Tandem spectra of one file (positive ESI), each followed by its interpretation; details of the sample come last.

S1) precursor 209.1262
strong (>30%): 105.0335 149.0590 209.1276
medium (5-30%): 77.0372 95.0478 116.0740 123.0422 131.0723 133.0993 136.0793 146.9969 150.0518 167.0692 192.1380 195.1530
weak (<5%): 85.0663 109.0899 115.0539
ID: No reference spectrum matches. No formula scored well. Precursor loses C3H9N to 150.0518. RT 2.6 min.

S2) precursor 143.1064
strong (>30%): 85.0646 [C5H9O+ (loss of C3H6O)] 107.0851 [C8H11+ (loss of 2 H2O)] 125.0957 [C8H13O+ (loss of H2O)] 143.1066 [C8H15O2+ (precursor)]
medium (5-30%): 81.0696 [C6H9+ (loss of C2H6O2)] 83.0479 83.0835 97.1012 [C7H13+ (loss of CH2O2)]
weak (<5%): 75.9974 96.9989 97.0287 98.0572 98.1051 100.0836 110.8861 115.0564 126.0999 131.9734
ID: Likely formula C8H14O2 ([M+H]+, ion C8H15O2+). Confidence 0.79. RT 2.6 min.

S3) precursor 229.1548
strong (>30%): 86.0955 [C5H12N+] 116.0710 [C5H10NO2+]
medium (5-30%): 87.0994 105.0334 [C7H5O+] 149.0602 210.1091 229.1543 [C11H21N2O3+ (precursor)]
weak (<5%): 77.0376 84.9600 86.0722 87.0448 110.0709 111.0362 117.0686 128.0689 129.0842 137.0266 188.0646
ID: Tentatively H-Ile-Pro-OH, CCC(C)C(N)C(=O)N1CCCC1C(=O)O or a related isomer (C11H20N2O3, [M+H]+). Class: Carboxylic acids and derivatives. Confidence 0.58. RT 2.6 min.
Chance of each structure for C11H20N2O3 [M+H]+: H-Ile-Pro-OH, CCC(C)C(N)C(=O)N1CCCC1C(=O)O (19%); Leucylproline, CC(C)CC(N)C(=O)N1CCCC1C(=O)O (10%); not listed (71%)

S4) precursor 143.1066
strong (>30%): 107.0859 [C8H11+ (loss of 2 H2O)] 125.0954 [C8H13O+ (loss of H2O)] 143.1065 [C8H15O2+ (precursor)]
medium (5-30%): 83.0848 [C6H11+ (loss of C2H4O2)] 85.0640 [C5H9O+ (loss of C3H6O)] 97.1009 [C7H13+ (loss of CH2O2)] 126.0994
weak (<5%): 79.0546 81.0722 83.0503 86.0666 97.9681 108.0890 115.9969 118.0465 120.0445 125.9752 131.9711
ID: Composition C8H15O2+; not identified further. A better scan would help confirm this. Confidence 0.98. RT 2.6 min.

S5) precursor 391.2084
strong (>30%): 230.1387 [C11H20NO4+] 233.0783 307.1696 355.1877 [C17H27N2O6+ (loss of 2 H2O)] 373.1955 [C17H29N2O7+ (loss of H2O)] 391.2110 [C17H31N2O8+ (precursor)]
medium (5-30%): 116.0693 164.1039 194.1141 212.1277 [C11H18NO3+] 229.1563 231.1689 248.1453 309.1769 356.1834 374.1913 389.1434 389.2236
ID: Likely formula C17H30N2O8 ([M+H]+, ion C17H31N2O8+). A better scan would help confirm this. Confidence 0.87. RT 2.6 min.
Chance of each structure for C17H30N2O8 [M+H]+: CC(C)CC(NCC(=O)C(O)C(O)C(O)CO)C(=O)N1CCCC1C(=O)O (in silico) (16%); not listed (84%)

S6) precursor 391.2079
strong (>30%): 230.1402 307.1669 355.1857 [C17H27N2O6+ (loss of 2 H2O)] 373.1972 [C17H29N2O7+ (loss of H2O)]
medium (5-30%): 86.0955 [C5H12N+] 116.0709 [C5H10NO2+] 138.0559 [C7H8NO2+] 164.1106 170.1155 212.1254 229.1555 [C11H21N2O3+] 248.1486 [C11H22NO5+] 337.1778 356.1899 357.1952 375.2198 389.2224 391.2052 [C17H31N2O8+ (precursor)]
ID: Likely formula C17H30N2O8 ([M+H]+, ion C17H31N2O8+). A better scan would help confirm this. Confidence 0.91. RT 2.7 min.
Chance of each structure for C17H30N2O8 [M+H]+: CC(C)CC(NCC(=O)C(O)C(O)C(O)CO)C(=O)N1CCCC1C(=O)O (in silico) (13%); not listed (87%)

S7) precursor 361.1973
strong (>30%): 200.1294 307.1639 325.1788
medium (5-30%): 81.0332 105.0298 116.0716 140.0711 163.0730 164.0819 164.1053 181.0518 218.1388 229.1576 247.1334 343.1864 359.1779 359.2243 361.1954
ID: Tentative composition C16H29N2O7+. A better scan would help confirm this. RT 2.7 min.

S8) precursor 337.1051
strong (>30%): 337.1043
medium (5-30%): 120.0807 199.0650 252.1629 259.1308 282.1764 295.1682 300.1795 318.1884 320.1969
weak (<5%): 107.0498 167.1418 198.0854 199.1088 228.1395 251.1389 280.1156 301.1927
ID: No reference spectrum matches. No formula scored well. Low-mass fragments fit 120.0807 C8H10N+. RT 2.7 min.

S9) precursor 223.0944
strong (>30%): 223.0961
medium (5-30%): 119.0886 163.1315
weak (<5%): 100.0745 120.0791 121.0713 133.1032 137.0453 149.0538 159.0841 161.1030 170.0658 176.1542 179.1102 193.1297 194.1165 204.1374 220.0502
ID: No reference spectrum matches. No formula scored well. RT 2.7 min.

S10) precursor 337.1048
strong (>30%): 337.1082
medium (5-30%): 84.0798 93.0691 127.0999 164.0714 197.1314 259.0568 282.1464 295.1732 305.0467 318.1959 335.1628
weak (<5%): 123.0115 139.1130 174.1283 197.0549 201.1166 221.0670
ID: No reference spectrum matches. No formula scored well. Precursor loses C6H6 to 259.0568. Low-mass fragments fit 174.1283 C12H16N+. RT 2.7 min.

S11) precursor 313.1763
strong (>30%): 102.0904 [C5H12NO+] 149.0603 [C9H9O2+] 313.1727 [C15H25N2O5+ (precursor)]
medium (5-30%): 81.0692 [C6H9+] 105.0331 [C7H5O+] 123.1175 [C9H15+] 223.1453 233.1319 251.1381 [C13H19N2O3+ (loss of C2H6O2)] 295.1635 311.1610 311.2014
weak (<5%): 115.0407 151.0370 182.0589 197.0862 215.1552 [C14H19N2+ (loss of CH6O5)] 249.1593 [C14H21N2O2+ (loss of CH2O2 + H2O)]
ID: Tentative composition C15H25N2O5+. Another ion of the same compound would help confirm this. Confidence 0.57. RT 2.7 min.

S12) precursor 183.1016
strong (>30%): 125.0598 [C7H9O2+ (loss of C3H6O)] 137.0957 [C9H13O+ (loss of CH2O2)] 153.0540 [C8H9O3+ (loss of C2H6)] 165.0910 [C10H13O2+ (loss of H2O)] 183.1014 [C10H15O3+ (precursor)]
medium (5-30%): 81.0710 93.0701 [C7H9+ (loss of C3H6O3)] 95.0849 [C7H11+ (loss of C3H4O3)] 97.0641 [C6H9O+ (loss of C4H6O2)] 99.0443 [C5H7O2+ (loss of C5H8O)] 109.1014 [C8H13+ (loss of C2H2O3)] 123.0800 [C8H11O+ (loss of C2H4O2)] 141.0886 141.9591 147.0782 154.0605 155.1080 167.1013
ID: Likely formula C10H14O3 ([M+H]+, ion C10H15O3+). Confidence 0.87. RT 2.7 min.

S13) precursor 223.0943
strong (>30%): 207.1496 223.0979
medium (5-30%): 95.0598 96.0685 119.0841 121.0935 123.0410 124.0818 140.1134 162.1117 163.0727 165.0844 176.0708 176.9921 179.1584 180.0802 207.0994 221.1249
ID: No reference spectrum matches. No formula scored well. Precursor loses C2H4O2 to 163.0727. Low-mass fragments fit 95.0598 C5H7N2+. RT 2.7 min.

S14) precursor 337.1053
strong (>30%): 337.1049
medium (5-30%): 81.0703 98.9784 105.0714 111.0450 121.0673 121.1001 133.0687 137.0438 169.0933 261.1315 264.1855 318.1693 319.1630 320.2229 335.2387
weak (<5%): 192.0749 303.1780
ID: Tentative composition C18H18NaO5+. Another ion of the same compound would help confirm this. RT 2.8 min.

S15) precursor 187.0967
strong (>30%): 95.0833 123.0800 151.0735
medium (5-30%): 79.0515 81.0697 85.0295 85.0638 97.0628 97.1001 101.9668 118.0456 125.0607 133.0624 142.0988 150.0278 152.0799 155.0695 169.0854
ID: Composition C9H15O4+; not identified further. RT 2.8 min.

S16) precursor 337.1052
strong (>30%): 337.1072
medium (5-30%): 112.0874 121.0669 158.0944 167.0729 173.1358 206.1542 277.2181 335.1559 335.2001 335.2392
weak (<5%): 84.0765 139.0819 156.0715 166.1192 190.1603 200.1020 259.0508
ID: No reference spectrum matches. No formula scored well. RT 2.8 min.

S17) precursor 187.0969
strong (>30%): 123.0805 [C8H11O+ (loss of CH2O2 + H2O)] 141.0914 [C8H13O2+ (loss of CH2O2)] 151.0758 [C9H11O2+ (loss of 2 H2O)] 187.0998
medium (5-30%): 79.0541 [C6H7+] 82.0770 84.9598 95.0826 99.0783 111.0747 127.0772 140.1112 142.0996 147.0666 153.0928 163.0305 168.0387 169.0871
ID: Likely formula C9H14O4 ([M+H]+, ion C9H15O4+). Confidence 0.73. RT 2.8 min.

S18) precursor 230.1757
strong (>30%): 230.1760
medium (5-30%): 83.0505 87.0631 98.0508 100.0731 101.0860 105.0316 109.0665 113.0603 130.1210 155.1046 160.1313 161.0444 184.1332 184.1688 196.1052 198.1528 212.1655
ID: Tentative composition C12H24NO3+. RT 2.8 min.

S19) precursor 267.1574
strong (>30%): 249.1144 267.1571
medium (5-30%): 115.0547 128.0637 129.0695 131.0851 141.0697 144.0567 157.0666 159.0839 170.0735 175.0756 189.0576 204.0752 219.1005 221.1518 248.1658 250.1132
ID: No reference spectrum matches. No formula scored well. Precursor loses CH2O2 to 221.1518. Low-mass fragments fit 131.0851 C10H11+. RT 2.9 min.

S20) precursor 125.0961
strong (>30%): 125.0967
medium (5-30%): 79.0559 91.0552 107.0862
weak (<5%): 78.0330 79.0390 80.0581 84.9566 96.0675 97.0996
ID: Likely formula C8H12O ([M+H]+, ion C8H13O+). RT 2.9 min.

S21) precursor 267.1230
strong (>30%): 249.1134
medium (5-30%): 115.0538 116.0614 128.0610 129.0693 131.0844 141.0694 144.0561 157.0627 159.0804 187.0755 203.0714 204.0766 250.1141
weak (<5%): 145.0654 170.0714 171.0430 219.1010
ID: Likely formula C14H18O5 ([M+H]+, ion C14H19O5+). RT 2.9 min.

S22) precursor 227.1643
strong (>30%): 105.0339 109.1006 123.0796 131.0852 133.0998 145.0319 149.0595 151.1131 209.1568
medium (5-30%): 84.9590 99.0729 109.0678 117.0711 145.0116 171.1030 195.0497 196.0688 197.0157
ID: Composition C13H23O3+; not identified further. RT 2.9 min.

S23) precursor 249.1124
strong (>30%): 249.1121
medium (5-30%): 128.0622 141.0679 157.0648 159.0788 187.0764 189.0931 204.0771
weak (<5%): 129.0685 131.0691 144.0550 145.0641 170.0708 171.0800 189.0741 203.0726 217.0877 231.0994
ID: Composition C14H17O4+; not identified further. A better scan would help confirm this. RT 2.9 min.

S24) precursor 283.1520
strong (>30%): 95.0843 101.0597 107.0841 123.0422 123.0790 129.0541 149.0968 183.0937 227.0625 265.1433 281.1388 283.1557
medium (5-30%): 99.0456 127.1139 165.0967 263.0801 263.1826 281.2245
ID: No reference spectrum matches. No formula scored well. Low-mass fragments fit 101.0597 C5H9O2+. RT 2.9 min.

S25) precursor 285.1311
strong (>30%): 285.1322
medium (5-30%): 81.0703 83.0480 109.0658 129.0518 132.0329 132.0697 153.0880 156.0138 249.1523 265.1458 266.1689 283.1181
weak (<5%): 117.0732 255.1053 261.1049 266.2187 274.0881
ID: Composition C12H22NaO6+; not identified further. Another ion of the same compound would help confirm this. RT 2.9 min.

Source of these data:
Organism or sample type: Homo sapiens
Acquired on: maXis
Run details: recent antibiotic use: <6 months; extract: ethanol extraction; material: stool
Dataset: CMI - UVA Fecal Metabolomics 10.11.2018
